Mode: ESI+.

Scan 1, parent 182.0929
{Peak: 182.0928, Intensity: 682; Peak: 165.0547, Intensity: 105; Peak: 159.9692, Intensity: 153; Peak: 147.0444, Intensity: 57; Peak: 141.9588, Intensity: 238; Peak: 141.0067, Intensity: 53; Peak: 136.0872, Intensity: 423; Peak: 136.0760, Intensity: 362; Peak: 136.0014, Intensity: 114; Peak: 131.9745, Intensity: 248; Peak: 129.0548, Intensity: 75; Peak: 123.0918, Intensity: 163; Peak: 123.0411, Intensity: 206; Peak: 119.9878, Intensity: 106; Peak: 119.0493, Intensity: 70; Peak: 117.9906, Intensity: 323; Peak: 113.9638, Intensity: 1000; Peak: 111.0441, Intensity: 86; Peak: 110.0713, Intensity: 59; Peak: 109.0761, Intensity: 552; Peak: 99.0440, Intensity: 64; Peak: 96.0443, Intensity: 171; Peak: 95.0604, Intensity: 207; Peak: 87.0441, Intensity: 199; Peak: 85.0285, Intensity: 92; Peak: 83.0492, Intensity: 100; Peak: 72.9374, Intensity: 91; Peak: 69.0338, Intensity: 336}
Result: Tentative composition C8H12N3O2+. The call may need more than this one scan. Retention 0.2 min.

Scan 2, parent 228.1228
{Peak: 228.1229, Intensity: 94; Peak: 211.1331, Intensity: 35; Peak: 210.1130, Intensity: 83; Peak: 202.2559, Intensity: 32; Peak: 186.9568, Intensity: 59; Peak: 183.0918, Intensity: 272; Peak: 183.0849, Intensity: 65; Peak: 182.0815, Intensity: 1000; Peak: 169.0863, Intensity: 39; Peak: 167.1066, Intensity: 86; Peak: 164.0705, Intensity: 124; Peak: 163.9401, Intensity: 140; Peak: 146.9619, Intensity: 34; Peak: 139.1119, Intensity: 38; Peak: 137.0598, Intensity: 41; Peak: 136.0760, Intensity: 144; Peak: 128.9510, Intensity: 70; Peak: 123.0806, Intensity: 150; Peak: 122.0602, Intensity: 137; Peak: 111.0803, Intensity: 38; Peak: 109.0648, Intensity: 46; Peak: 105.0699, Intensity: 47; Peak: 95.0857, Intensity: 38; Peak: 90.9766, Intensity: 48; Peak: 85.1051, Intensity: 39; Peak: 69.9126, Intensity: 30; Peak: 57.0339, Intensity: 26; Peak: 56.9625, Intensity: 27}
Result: Ion C11H18NO4+, likely [M+H]+ of C11H17NO4; structure open. Retention 2.4 min.
Peak formulas, by exact mass: 105.0699 C8H9+ | 109.0648 C7H9O+ | 122.0602 C7H8NO+ | 123.0806 C8H11O+ | 136.0760 C8H10NO+ (loss of C3H8O3) | 137.0598 C8H9O2+ (loss of C3H9NO2) | 164.0705 C9H10NO2+ (loss of C2H8O2) | 167.1066 C10H15O2+ (loss of CH3NO2) | 182.0815 C9H12NO3+ (loss of C2H6O) | 210.1130 C11H16NO3+ (loss of H2O) | 228.1229 C11H18NO4+ (precursor)

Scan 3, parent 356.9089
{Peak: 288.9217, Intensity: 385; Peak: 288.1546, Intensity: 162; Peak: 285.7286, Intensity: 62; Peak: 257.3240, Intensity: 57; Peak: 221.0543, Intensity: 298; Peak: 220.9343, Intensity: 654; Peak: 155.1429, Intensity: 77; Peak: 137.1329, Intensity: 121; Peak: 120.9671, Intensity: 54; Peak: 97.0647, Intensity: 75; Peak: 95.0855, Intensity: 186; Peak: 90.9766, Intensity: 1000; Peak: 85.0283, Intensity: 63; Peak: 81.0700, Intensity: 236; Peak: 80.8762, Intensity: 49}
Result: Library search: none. Formula: undetermined. Fragments with one fitting formula: 155.1429 C10H19O+, 137.1329 C10H17+, 97.0647 C6H9O+, 95.0855 C7H11+, 85.0283 C4H5O2+, 81.0700 C6H9+. Retention 3.8 min.

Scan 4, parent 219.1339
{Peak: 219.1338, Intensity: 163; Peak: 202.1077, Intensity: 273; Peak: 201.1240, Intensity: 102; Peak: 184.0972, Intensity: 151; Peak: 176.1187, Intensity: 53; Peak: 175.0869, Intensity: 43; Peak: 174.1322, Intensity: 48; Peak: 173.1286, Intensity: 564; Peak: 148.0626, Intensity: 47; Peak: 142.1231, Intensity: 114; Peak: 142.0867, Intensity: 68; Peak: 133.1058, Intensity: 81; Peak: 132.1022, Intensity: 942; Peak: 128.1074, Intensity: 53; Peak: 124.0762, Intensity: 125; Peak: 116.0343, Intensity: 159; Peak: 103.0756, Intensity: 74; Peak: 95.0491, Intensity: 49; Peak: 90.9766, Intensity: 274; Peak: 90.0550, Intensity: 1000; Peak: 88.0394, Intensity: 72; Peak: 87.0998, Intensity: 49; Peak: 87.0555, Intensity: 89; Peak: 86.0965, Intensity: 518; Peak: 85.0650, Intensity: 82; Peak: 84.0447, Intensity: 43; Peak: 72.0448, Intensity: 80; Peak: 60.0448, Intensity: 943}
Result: [M+H]+ of C9H18N2O4; a weak lead is Serylleucine, CC(C)CC(NC(=O)C(N)CO)C(=O)O or something close to it. Class: Carboxylic acids and derivatives. Retention 0.6 min.
Candidates for C9H18N2O4 [M+H]+, with the chance of each: Serylleucine, CC(C)CC(NC(=O)C(N)CO)C(=O)O, p=20% | Ser-Ile, CCC(C)C(NC(=O)C(N)CO)C(=O)O, p=19% | none of these, p=61%
Peak formulas, by exact mass: 60.0448 C2H6NO+ | 72.0448 C3H6NO+ | 84.0447 C4H6NO+ | 85.0650 C5H9O+ | 86.0965 C5H12N+ | 87.0555 C3H7N2O+ | 88.0394 C3H6NO2+ | 90.0550 C3H8NO2+ | 95.0491 C6H7O+ | 103.0756 C5H11O2+ | 116.0343 C4H6NO3+ | 124.0762 C7H10NO+ (loss of C2H9NO3) | 128.1074 C7H14NO+ (loss of C2H5NO3) | 132.1022 C6H14NO2+ (loss of C3H5NO2) | 142.0867 C7H12NO2+ (loss of C2H7NO2) | 142.1231 C8H16NO+ (loss of CH3NO3) | 173.1286 C8H17N2O2+ (loss of CH2O2) | 184.0972 C9H14NO3+ (loss of H2O + NH3) | 201.1240 C9H17N2O3+ (loss of H2O) | 202.1077 C9H16NO4+ (loss of NH3) | 219.1338 C9H19N2O4+ (precursor)

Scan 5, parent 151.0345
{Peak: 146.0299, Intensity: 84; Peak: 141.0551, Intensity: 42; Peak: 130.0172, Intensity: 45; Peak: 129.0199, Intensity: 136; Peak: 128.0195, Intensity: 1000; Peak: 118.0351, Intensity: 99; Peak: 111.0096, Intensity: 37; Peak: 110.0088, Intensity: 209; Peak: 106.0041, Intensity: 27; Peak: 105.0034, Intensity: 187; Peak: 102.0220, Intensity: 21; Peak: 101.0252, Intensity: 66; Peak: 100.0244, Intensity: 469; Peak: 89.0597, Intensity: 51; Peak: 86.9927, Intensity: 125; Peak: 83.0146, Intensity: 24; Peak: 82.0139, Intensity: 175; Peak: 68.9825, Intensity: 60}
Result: Likely magnesium adduct ion: MgC5H7N2O2+. Retention 1.2 min.

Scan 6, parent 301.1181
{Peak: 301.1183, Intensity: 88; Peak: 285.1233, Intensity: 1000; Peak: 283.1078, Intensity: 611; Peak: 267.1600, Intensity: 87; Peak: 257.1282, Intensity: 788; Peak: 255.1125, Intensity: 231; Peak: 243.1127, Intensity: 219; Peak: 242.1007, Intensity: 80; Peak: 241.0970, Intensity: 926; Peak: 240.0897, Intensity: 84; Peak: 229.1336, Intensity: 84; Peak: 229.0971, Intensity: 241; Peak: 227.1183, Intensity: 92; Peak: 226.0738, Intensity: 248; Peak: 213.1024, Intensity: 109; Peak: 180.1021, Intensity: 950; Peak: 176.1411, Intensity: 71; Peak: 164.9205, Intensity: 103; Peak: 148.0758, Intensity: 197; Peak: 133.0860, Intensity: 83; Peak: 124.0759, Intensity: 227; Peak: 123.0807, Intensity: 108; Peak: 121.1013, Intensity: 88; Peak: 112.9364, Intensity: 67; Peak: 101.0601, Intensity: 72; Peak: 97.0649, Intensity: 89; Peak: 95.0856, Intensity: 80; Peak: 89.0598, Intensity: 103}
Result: Ion C16H17N2O4+, likely [M+H]+ of C16H16N2O4; structure open. Retention 3.2 min.
Candidates for C16H16N2O4 [M+H]+, with the chance of each: C=CC1=C(C)C(=O)NC1=CC1=C(C)C(=CCC(=O)O)C(=O)N1 (in silico), p=7% | C=CC1=C(C)C(=CC2=C(C)C(=CCC(=O)O)C(=O)N2)NC1=O (in silico), p=7% | none of these, p=86%
Peak formulas, by exact mass: 95.0856 C7H11+ | 97.0649 C6H9O+ | 101.0601 C5H9O2+ | 121.1013 C9H13+ | 123.0807 C8H11O+ | 124.0759 C7H10NO+ | 148.0758 C9H10NO+ | 180.1021 C10H14NO2+ | 213.1024 C13H13N2O+ (loss of C3H4O3) | 226.0738 C13H10N2O2+• | 227.1183 C14H15N2O+ (loss of C2H2O3) | 229.0971 C13H13N2O2+ (loss of C3H4O2) | 229.1336 C14H17N2O+ (loss of C2O3) | 241.0970 C14H13N2O2+ (loss of C2H4O2) | 243.1127 C14H15N2O2+ (loss of C2H2O2) | 255.1125 C15H15N2O2+ (loss of CH2O2) | 257.1282 C15H17N2O2+ (loss of CO2) | 283.1078 C16H15N2O3+ (loss of H2O) | 301.1183 C16H17N2O4+ (precursor)

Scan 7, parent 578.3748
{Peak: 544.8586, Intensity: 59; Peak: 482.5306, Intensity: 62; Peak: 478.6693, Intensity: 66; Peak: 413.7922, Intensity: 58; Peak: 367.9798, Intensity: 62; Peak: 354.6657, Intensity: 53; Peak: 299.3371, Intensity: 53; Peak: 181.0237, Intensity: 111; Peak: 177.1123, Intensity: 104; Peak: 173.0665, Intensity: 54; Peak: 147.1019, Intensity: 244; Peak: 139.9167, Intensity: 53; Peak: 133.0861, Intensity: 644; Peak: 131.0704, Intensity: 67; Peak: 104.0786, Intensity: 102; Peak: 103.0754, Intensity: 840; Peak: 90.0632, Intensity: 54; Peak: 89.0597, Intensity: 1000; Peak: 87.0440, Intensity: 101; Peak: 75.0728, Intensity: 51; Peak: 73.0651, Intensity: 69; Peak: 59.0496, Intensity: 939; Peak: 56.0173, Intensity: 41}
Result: [M+NH4]+ of C25H52O13, probably COCCOCCOCCOCCOCCOCCOCCOCCOCCOCCOCCOCCO. Class: Organooxygen compounds. Retention 2.9 min.
Candidates for C25H52O13 [M+NH4]+, with the chance of each: COCCOCCOCCOCCOCCOCCOCCOCCOCCOCCOCCOCCO, p=71% | none of these, p=29%
Peak formulas, by exact mass: 59.0496 C3H7O+ | 73.0651 C4H9O+ | 87.0440 C4H7O2+ | 89.0597 C4H9O2+ | 103.0754 C5H11O2+ from *CCOCCOC | 131.0704 C6H11O3+ | 133.0861 C6H13O3+ | 147.1019 C7H15O3+ from *CCOCCOCCOC | 177.1123 C8H17O4+

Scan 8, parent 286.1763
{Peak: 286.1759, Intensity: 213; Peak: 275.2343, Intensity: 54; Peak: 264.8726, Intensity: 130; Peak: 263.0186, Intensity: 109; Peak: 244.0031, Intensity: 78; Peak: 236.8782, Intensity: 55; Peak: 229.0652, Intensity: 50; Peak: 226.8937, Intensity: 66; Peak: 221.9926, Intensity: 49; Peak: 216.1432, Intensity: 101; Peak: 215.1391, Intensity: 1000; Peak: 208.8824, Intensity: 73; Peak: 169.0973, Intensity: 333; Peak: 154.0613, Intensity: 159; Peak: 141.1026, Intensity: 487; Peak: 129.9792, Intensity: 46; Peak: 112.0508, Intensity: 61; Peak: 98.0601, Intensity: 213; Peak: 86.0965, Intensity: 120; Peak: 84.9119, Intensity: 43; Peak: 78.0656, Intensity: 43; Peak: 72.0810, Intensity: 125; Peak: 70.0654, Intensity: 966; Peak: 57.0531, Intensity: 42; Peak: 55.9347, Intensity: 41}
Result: [M+H]+ of C13H23N3O4; a weak lead is Ala-Pro-Val, CC(N)C(=O)N1CCCC1C(=O)NC(C(=O)O)C(C)C or something close to it. Retention 0.5 min.
Candidates for C13H23N3O4 [M+H]+, with the chance of each: Ala-Pro-Val, CC(N)C(=O)N1CCCC1C(=O)NC(C(=O)O)C(C)C, p=62% | none of these, p=38%
Peak formulas, by exact mass: 70.0654 C4H8N+ | 72.0810 C4H10N+ | 86.0965 C5H12N+ | 98.0601 C5H8NO+ | 112.0508 C4H6N3O+ | 141.1026 C7H13N2O+ | 154.0613 C6H8N3O2+ | 169.0973 C8H13N2O2+ | 215.1391 C10H19N2O3+ (loss of C3H5NO) | 286.1759 C13H24N3O4+ (precursor)

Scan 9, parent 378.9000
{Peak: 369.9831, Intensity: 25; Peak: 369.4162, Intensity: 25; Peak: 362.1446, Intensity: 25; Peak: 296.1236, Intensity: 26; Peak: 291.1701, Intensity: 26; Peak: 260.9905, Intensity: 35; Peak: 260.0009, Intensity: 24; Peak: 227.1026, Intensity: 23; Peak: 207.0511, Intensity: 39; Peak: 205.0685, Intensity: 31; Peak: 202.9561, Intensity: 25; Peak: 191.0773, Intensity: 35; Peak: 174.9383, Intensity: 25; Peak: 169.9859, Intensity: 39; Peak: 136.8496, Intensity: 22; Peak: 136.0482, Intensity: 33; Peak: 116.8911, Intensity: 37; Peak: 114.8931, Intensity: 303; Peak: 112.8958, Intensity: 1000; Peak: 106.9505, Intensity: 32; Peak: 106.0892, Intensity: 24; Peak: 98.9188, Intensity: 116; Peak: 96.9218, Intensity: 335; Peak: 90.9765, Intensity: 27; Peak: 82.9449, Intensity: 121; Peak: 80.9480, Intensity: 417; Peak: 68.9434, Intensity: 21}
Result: Reads as inorganic or metal-containing ion. Retention 0.3 min.

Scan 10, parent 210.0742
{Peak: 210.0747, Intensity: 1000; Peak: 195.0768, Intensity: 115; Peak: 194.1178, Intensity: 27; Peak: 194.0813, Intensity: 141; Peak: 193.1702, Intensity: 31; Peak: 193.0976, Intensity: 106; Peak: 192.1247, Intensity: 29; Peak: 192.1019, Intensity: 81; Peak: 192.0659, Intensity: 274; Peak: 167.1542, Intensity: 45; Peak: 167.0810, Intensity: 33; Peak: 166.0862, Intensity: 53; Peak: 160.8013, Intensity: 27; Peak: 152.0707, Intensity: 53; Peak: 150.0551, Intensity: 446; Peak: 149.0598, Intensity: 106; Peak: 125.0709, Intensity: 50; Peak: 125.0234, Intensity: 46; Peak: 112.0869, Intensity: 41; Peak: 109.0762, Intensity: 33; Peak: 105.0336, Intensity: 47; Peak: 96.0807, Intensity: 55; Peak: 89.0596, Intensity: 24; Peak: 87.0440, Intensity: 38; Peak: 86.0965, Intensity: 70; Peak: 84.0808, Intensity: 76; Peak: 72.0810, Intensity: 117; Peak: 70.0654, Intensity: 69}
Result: Tentative composition C8H13NNaO4+. Another ion of the same compound would help confirm this. Retention 0.4 min.
Peak formulas, by exact mass: 70.0654 C4H8N+ | 72.0810 C4H10N+ | 84.0808 C5H10N+ | 86.0965 C5H12N+ | 87.0440 C4H7O2+ | 89.0596 C4H9O2+ | 96.0807 C6H10N+ | 105.0336 C7H5O+ | 125.0234 C6H5O3+ (loss of C2H8NNaO) | 150.0551 C8H8NO2+ (loss of H5NaO2) | 152.0707 C8H10NO2+ (loss of H3NaO2) | 210.0747 C8H13NNaO4+ (precursor)

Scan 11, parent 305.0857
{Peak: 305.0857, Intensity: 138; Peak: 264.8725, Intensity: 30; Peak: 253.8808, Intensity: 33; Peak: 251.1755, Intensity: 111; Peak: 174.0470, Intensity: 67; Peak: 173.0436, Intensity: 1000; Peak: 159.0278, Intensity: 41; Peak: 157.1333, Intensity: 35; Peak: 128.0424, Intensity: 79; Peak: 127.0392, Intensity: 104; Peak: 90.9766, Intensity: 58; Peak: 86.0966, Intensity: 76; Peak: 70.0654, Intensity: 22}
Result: Ion C11H14N4NaO5+, likely [M+Na]+ of C11H14N4O5; structure open. Retention 0.5 min.
Candidates for C11H14N4O5 [M+Na]+, with the chance of each: 1-Methylinosine, Cn1cnc2c(ncn2C2OC(CO)C(O)C2O)c1=O, p=7% | 6-O-methylinosine, COc1ncnc2c1ncn2C1OC(CO)C(O)C1O, p=3% | none of these, p=90%
Peak formulas, by exact mass: 86.0966 C5H12N+ | 127.0392 C6H7O3+ | 159.0278 C5H4N4NaO+ | 173.0436 C6H6N4NaO+ | 305.0857 C11H14N4NaO5+ (precursor)

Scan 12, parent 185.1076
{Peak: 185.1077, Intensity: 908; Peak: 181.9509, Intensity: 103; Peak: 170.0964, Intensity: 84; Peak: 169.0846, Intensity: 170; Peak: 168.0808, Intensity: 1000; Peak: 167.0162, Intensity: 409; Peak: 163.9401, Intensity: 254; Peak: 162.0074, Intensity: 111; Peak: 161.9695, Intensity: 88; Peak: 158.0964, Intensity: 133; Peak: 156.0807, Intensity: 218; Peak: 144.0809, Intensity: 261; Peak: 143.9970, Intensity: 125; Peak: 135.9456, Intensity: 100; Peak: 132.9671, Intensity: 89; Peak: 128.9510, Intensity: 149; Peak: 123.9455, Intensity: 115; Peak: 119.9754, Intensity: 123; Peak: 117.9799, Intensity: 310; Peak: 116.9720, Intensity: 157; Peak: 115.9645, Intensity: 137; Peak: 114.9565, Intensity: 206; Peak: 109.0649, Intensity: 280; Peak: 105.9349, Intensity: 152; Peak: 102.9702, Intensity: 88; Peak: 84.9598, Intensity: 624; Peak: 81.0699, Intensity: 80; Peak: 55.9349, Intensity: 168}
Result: Ion formula C12H13N2+; adduct and structure open. This scan alone may not settle the call. Much of the strong signal is not assigned to this ion. Retention 2.1 min.

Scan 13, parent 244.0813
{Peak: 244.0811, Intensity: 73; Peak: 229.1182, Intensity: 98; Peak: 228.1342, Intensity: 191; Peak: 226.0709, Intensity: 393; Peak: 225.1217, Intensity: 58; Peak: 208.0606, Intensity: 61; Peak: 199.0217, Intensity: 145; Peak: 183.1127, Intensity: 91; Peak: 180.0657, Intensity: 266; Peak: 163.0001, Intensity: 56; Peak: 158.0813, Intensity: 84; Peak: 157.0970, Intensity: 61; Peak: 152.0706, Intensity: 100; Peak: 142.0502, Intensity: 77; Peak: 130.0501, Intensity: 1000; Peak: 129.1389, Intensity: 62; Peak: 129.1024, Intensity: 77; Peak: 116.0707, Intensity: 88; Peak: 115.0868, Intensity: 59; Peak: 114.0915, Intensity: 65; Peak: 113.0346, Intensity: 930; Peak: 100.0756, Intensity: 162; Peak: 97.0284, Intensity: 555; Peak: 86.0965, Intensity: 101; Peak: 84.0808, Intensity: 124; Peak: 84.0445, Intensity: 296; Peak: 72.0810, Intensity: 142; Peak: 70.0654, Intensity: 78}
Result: Ion C10H14NO6+, likely [M+H]+ of C10H13NO6; structure open. Class: Carboxylic acids and derivatives. Retention 0.3 min.
Peak formulas, by exact mass: 70.0654 C4H8N+ | 72.0810 C4H10N+ | 84.0445 C4H6NO+ | 84.0808 C5H10N+ | 97.0284 C5H5O2+ | 100.0756 C5H10NO+ | 114.0915 C6H12NO+ | 116.0707 C5H10NO2+ | 130.0501 C5H8NO3+ | 142.0502 C6H8NO3+ | 152.0706 C8H10NO2+ (loss of C2H4O4) | 158.0813 C7H12NO3+ (loss of C3H2O3) | 180.0657 C9H10NO3+ (loss of CH2O2 + H2O) | 208.0606 C10H10NO4+ (loss of 2 H2O) | 226.0709 C10H12NO5+ (loss of H2O) | 244.0811 C10H14NO6+ (precursor)

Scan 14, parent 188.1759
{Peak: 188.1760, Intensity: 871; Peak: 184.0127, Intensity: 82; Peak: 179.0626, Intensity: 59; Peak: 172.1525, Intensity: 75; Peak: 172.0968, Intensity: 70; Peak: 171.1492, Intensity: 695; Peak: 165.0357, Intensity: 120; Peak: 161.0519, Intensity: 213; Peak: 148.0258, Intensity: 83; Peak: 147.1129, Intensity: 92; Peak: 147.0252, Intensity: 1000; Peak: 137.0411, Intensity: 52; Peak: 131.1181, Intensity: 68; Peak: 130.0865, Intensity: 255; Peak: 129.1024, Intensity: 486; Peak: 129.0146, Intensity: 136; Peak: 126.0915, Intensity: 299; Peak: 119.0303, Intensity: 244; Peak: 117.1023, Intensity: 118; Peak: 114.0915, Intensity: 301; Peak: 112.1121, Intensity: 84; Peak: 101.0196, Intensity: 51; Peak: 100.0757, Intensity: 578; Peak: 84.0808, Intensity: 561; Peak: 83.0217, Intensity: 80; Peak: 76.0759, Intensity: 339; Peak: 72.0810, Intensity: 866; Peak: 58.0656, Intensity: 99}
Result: [M+H]+ of C9H21N3O; best candidate, uncertain: N1-Acetylspermidine, CC(=O)NCCCNCCCCN. Class: Carboximidic acids and derivatives. Retention 0.2 min.
Candidates for C9H21N3O [M+H]+, with the chance of each: N1-Acetylspermidine, CC(=O)NCCCNCCCCN, p=54% | none of these, p=46%
Peak formulas, by exact mass: 58.0656 C3H8N+ | 72.0810 C4H10N+ | 76.0759 C3H10NO+ | 84.0808 C5H10N+ | 100.0757 C5H10NO+ (loss of C4H12N2) | 112.1121 C7H14N+ (loss of C2H8N2O) | 114.0915 C6H12NO+ (loss of C3H10N2) | 117.1023 C5H13N2O+ (loss of C4H9N) | 129.1024 C6H13N2O+ (loss of C3H9N) | 131.1181 C6H15N2O+ (loss of C3H7N) | 171.1492 C9H19N2O+ (loss of NH3) | 188.1760 C9H22N3O+ (precursor)

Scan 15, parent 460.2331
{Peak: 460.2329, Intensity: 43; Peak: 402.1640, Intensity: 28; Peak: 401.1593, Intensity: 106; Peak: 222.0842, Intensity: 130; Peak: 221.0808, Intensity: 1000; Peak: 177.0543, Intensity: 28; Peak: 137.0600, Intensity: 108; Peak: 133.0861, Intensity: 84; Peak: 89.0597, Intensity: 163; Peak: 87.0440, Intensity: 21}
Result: Tentative composition C25H34NO7+. Retention 2.9 min.
Candidates for C25H34NO7 [M]+, with the chance of each: COc1cc(CC(CO)Oc2ccc(C=CC(=O)OCC[N+](C)(C)C)cc2OC)ccc1O (in silico), p=11% | none of these, p=89%
Peak formulas, by exact mass: 137.0600 C8H9O2+ | 221.0808 C12H13O4+ | 401.1593 C22H25O7+ (loss of C3H9N) | 460.2329 C25H34NO7+ (precursor)

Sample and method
Source: Homo sapiens
MS platform: Q Exactive
Clinical group: schizophrenia
Material: stool
Method: positive mode, Q Exactive
Data set: Schizophrenia and aging study
